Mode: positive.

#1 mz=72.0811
{"peakList": [[42.0350, 49, "C2H4N+ (loss of C2H6)"], [43.0430, 5], [44.0130, 9], [44.0499, 88, "C2H6N+ (loss of C2H4)"], [55.0539, 28, "C4H7+ (loss of NH3)"], [55.9346, 29], [55.9576, 23], [56.0493, 17, "C3H6N+ (loss of CH4)"], [57.0577, 100], [57.2050, 3], [63.0466, 4], [72.0788, 20]]}
Annotation: Ion formula probably C4H10N+.

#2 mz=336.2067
{"peakList": [[43.0189, 3], [83.0857, 7, "C6H11+"], [85.0281, 20], [90.8942, 2], [97.0625, 2], [100.1123, 100, "C6H14N+"], [101.1156, 2], [105.0701, 4], [111.0791, 2], [119.0839, 2], [144.0975, 2], [167.0123, 2], [190.0486, 3], [192.0775, 2], [194.0957, 26, "C14H12N+"], [209.0219, 2], [220.0763, 4], [237.1016, 56, "C15H13N2O+ (loss of C6H13N)"], [238.1015, 4], [248.0146, 3], [258.9336, 2], [293.0361, 23]]}
Annotation: C21H26N3O+; most likely C21H25N3O as [M+H]+. No structure assigned.

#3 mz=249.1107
{"peakList": [[55.0176, 12, "C3H3O+"], [55.0549, 100, "C4H7+"], [69.0700, 11, "C5H9+"], [74.0304, 5], [81.0348, 7], [101.0229, 9, "C4H5O3+"], [121.0640, 12, "C8H9O+"], [128.0618, 6], [133.0635, 6, "C9H9O+"], [133.0992, 6], [135.0430, 24, "C8H7O2+"], [135.0776, 11], [143.0860, 7, "C11H11+"], [149.0932, 13], [153.0539, 64, "C8H9O3+ (loss of C6H8O)"], [161.0955, 9, "C11H13O+ (loss of C3H4O3)"], [165.0531, 32, "C9H9O3+ (loss of C5H8O)"], [165.0905, 6, "C10H13O2+ (loss of C4H4O2)"], [170.9884, 5], [178.0610, 7], [189.0898, 39, "C12H13O2+ (loss of C2H4O2)"], [207.0991, 23]]}
Annotation: Ion formula probably C14H17O4+.

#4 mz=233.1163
{"peakList": [[43.0188, 9, "C2H3O+"], [81.0692, 11, "C6H9+"], [95.0859, 9, "C7H11+"], [105.0687, 14, "C8H9+"], [107.0498, 72, "C7H7O+"], [109.0185, 9], [119.0509, 9], [121.0289, 75, "C7H5O2+"], [123.0441, 14, "C7H7O2+"], [128.8700, 9], [131.0853, 14, "C10H11+"], [135.0800, 100, "C9H11O+ (loss of C5H6O2)"], [144.9348, 9], [145.0598, 11], [149.0596, 90, "C9H9O2+ (loss of C5H8O)"], [151.1108, 8, "C10H15O+ (loss of C4H2O2)"], [159.0788, 42], [161.0951, 13, "C11H13O+ (loss of C3H4O2)"], [168.8691, 10], [177.1226, 10], [189.0868, 12], [233.1136, 10]]}
Annotation: Ion formula probably C14H17O3+.

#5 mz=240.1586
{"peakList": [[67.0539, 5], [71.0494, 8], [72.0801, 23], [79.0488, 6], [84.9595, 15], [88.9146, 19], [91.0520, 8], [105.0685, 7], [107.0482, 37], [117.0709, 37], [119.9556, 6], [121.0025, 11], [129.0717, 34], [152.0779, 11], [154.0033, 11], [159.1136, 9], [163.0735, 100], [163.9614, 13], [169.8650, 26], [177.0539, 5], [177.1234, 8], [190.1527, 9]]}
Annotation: Ion formula C13H22NO3+; adduct and structure open. Much of the strong signal is not assigned to this ion.

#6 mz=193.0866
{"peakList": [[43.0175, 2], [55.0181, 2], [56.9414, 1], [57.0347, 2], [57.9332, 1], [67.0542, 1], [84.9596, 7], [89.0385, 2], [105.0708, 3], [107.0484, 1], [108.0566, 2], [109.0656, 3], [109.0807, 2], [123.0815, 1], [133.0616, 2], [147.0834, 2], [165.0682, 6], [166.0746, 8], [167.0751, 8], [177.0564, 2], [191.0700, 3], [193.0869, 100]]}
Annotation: Precursor loses HCN to 166.0746. By mass alone: 109.0656 C7H9O+, 105.0708 C8H9+, 89.0385 C7H5+, 67.0542 C5H7+, 55.0181 C3H3O+, 43.0175 C2H3O+.

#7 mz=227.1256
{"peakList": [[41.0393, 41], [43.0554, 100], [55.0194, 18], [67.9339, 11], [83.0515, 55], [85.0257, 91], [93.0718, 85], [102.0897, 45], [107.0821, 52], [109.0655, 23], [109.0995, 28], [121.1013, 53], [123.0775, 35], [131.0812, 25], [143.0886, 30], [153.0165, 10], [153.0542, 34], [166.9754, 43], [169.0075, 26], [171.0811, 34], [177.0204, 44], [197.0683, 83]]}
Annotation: By mass alone: 43.0554 C3H7+, 41.0393 C3H5+.

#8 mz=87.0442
{"peakList": [[43.0187, 100, "C2H3O+ (loss of C2H4O)"], [56.9430, 4], [69.9350, 10], [70.9419, 12], [87.0444, 20, "C4H7O2+ precursor"]]}
Annotation: C4H7O2+; most likely C4H6O2 as [M+H]+. No structure assigned.
Chance of each structure for C4H6O2 [M+H]+: 0.11 CC(=O)C(C)=O | 0.05 Vinyl acetate, C=COC(C)=O | 0.03 gamma-Butyrolactone, O=C1CCCO1 | 0.03 Crotonic acid, CC=CC(=O)O | 0.78 not listed

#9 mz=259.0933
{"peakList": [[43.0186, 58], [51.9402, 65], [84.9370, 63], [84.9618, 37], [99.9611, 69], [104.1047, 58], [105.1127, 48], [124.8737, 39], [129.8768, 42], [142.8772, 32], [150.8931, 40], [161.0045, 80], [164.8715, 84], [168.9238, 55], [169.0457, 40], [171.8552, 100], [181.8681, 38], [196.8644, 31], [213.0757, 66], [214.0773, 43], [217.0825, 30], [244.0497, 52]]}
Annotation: Precursor loses C2H2O to 217.0825. By mass alone: 105.1127 C3H13N4+, 43.0186 C2H3O+.

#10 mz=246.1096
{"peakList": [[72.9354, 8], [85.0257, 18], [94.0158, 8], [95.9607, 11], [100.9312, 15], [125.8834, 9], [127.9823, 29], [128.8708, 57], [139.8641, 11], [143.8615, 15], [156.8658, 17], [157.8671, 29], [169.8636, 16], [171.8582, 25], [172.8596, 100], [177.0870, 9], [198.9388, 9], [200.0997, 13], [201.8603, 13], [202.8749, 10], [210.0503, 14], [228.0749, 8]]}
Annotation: Ion formula C12H17NNaO3+; adduct and structure open. Another ion of the same compound would help confirm this. Much of the strong signal is not assigned to this ion.

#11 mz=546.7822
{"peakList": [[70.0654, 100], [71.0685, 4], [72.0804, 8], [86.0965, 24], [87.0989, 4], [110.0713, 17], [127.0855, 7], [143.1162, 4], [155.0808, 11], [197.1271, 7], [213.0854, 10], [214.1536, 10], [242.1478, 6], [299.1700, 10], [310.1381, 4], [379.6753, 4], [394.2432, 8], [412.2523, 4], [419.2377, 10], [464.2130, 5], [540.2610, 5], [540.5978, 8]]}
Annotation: By mass alone: 86.0965 C5H12N+, 72.0804 C4H10N+, 70.0654 C4H8N+.

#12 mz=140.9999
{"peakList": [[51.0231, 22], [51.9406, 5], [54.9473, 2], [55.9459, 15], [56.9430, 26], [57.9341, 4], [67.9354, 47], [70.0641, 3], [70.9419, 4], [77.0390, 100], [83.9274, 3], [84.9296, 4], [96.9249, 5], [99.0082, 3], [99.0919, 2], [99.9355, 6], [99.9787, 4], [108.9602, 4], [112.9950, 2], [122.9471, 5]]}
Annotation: By mass alone: 77.0390 C6H5+, 51.0231 C4H3+.

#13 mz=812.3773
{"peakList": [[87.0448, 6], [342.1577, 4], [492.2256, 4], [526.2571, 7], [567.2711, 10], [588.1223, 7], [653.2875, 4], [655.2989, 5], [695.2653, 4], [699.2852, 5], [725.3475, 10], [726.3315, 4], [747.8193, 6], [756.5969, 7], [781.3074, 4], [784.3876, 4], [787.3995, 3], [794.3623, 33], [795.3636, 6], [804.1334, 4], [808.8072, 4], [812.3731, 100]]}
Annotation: Precursor loses H2O to 794.3623. By mass alone: 87.0448 C4H7O2+.

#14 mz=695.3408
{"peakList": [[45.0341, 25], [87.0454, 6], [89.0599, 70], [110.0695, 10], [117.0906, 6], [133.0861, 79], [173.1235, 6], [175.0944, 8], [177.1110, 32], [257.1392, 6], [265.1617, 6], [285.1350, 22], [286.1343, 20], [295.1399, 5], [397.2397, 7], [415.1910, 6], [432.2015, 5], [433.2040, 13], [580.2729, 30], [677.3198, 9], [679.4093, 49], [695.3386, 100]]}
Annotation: By mass alone: 89.0599 C4H9O2+, 45.0341 C2H5O+.

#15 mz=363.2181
{"peakList": [[61.0294, 8, "C2H5O2+"], [67.0552, 7, "C5H7+"], [93.0698, 16, "C7H9+"], [105.0699, 11, "C8H9+"], [107.0864, 7, "C8H11+"], [121.0645, 11, "C8H9O+"], [133.1010, 8, "C10H13+"], [147.1163, 8, "C11H15+"], [163.1109, 81, "C11H15O+"], [171.1144, 14], [227.1426, 7, "C16H19O+"], [249.1609, 8], [251.1458, 9], [255.1736, 6, "C18H23O+"], [265.1536, 9], [267.1724, 40, "C19H23O+ (loss of C2H8O4)"], [285.1841, 32, "C19H25O2+ (loss of C2H6O3)"], [301.1750, 7], [309.1826, 8, "C21H25O2+ (loss of 3 H2O)"], [327.1934, 12, "C21H27O3+ (loss of 2 H2O)"], [345.2024, 22], [363.2142, 100, "C21H31O5+ precursor"]]}
Annotation: C21H31O5+; most likely C21H30O5 as [M+H]+. No structure assigned. Class: Steroids and steroid derivatives.
Chance of each structure for C21H30O5 [M+H]+: 0.16 CC12CCC(=O)C=C1CCC1C2C(=O)CC2(C)C1CCC2(O)C(O)CO | 0.03 CC(=O)C1C(O)C(O)C2C3CCC4=CC(=O)CCC4(C)C3C(O)CC12C | 0.03 CC12CCC(=O)C=C1CCC1C2C(=O)CC2(C)C(C(O)CO)CCC12O | 0.78 not listed

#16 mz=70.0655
{"peakList": [[41.0385, 22, "C3H5+ (loss of CH3N)"], [42.0342, 12, "C2H4N+ (loss of C2H4)"], [43.0168, 1], [43.0543, 31, "C3H7+ (loss of HCN)"], [44.0501, 15, "C2H6N+ (loss of C2H2)"], [53.0388, 5, "C4H5+ (loss of NH3)"], [55.0411, 5], [68.0488, 3], [68.1844, 1], [70.0650, 100, "C4H8N+ precursor"]]}
Annotation: C4H8N+; most likely C4H7N as [M+H]+. No structure assigned.

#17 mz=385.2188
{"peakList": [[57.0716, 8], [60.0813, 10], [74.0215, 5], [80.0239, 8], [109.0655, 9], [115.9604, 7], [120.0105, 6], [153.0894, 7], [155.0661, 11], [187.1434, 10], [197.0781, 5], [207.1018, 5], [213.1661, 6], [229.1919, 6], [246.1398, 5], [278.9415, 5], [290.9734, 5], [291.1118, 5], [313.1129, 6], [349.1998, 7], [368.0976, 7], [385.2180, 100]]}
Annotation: By mass alone: 109.0655 C7H9O+, 60.0813 C3H10N+.

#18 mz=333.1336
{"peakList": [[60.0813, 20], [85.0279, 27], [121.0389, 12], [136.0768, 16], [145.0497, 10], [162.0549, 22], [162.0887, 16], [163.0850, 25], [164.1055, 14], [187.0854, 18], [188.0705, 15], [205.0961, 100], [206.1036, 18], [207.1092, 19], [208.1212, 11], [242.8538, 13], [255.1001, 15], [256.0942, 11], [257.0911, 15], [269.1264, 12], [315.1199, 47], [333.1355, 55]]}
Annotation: By mass alone: 85.0279 C4H5O2+, 60.0813 C3H10N+.

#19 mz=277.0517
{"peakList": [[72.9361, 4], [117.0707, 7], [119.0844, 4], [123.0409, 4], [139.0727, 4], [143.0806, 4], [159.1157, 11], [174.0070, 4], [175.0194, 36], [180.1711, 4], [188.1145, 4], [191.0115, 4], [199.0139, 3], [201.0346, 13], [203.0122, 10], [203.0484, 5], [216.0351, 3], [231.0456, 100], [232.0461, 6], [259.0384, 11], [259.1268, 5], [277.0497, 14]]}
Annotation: Precursor loses CH2O2 to 231.0456. By mass alone: 117.0707 C9H9+.

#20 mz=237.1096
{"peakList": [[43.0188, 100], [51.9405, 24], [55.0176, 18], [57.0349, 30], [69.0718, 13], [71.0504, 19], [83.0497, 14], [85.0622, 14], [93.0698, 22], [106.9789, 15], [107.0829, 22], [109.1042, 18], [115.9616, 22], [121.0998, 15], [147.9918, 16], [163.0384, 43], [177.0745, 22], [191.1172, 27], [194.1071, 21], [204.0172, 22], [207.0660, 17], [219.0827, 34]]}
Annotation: By mass alone: 93.0698 C7H9+, 83.0497 C5H7O+, 55.0176 C3H3O+, 43.0188 C2H3O+.

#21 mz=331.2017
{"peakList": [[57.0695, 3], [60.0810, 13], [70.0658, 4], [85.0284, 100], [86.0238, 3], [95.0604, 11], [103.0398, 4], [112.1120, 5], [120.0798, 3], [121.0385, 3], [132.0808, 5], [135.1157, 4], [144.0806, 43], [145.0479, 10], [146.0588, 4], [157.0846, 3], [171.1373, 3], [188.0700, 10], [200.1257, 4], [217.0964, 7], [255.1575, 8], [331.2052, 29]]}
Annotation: Ranked ion formulas (unconfirmed): C19H27N2O3+ 0.53. Top candidate: [M+H]+ of C19H26N2O3. If C19H27N2O3+: fragments: 217.0964 C12H13N2O2+, 188.0700 C11H10NO2+, 146.0588 C9H8NO+, 144.0806 C10H10N+, 135.1157 C10H15+, 132.0808 C9H10N+, 112.1120 C7H14N+, 103.0398 C4H7O3+, 95.0604 C5H7N2+, 85.0284 C4H5O2+, 60.0810 C3H10N+.

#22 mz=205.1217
{"peakList": [[43.0179, 5, "C2H3O+"], [54.0454, 5], [55.9354, 8], [72.0801, 7], [83.0473, 5], [87.0458, 7], [90.9872, 8], [107.0492, 100, "C7H7O+ (loss of C6H10O)"], [117.0714, 5], [119.0712, 9], [119.0845, 7, "C9H11+ (loss of C4H6O2)"], [128.8707, 6], [130.0769, 6], [131.0487, 9, "C9H7O+ (loss of C4H10O)"], [131.0855, 19, "C10H11+ (loss of C3H6O2)"], [135.0801, 60, "C9H11O+ (loss of C4H6O)"], [141.0686, 5, "C11H9+ (loss of C2H8O2)"], [144.8625, 4], [159.0792, 34, "C11H11O+ (loss of C2H6O)"], [163.1087, 11], [177.0962, 7], [205.1192, 5]]}
Annotation: C13H17O2+; most likely C13H16O2 as [M+H]+. No structure assigned.

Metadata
Species: Homo sapiens
MS platform: 6545 Q-TOF LC/MS
Data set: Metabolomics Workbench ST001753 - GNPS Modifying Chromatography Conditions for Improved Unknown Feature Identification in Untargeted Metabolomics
